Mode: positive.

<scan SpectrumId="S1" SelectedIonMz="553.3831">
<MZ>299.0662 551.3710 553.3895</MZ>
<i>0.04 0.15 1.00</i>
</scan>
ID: Likely siloxane background ion. This scan alone may not settle the call. Elutes at 11.0 min.

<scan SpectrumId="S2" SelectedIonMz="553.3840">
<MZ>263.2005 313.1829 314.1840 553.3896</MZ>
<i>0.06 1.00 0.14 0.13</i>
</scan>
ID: Ion C30H58NaO5S+, likely [M+Na]+ of C30H58O5S; structure open. Elutes at 11.4 min.
Chance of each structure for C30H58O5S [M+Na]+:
- Didodecyl 3,3'-sulphinylbispropionate, CCCCCCCCCCCCOC(=O)CC[S+]([O-])CCC(=O)OCCCCCCCCCCCC (37%)
- something else (63%)

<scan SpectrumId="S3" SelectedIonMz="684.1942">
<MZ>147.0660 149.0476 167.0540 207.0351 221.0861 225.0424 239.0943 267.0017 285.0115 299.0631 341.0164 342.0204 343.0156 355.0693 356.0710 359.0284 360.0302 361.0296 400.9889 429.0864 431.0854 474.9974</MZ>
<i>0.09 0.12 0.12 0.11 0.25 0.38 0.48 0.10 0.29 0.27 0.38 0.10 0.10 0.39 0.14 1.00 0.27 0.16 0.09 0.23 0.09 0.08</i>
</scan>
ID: Likely siloxane background ion. Elutes at 12.7 min.

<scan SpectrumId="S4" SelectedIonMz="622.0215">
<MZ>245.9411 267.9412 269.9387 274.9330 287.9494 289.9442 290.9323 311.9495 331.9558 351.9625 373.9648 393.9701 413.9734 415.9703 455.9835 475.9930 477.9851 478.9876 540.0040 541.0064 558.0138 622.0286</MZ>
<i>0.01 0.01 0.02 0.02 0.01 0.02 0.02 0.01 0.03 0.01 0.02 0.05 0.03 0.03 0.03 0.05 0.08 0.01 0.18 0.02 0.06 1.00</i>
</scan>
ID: Likely inorganic or metal-containing ion. This scan alone may not settle the call. Elutes at 13.9 min.

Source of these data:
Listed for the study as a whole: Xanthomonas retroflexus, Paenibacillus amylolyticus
Mass spectrometer: microTOF LC
Run details: extract: pooled methanol, butanol and ethyl acetate; time: 48 h; medium: 50% tryptic soy agar
Data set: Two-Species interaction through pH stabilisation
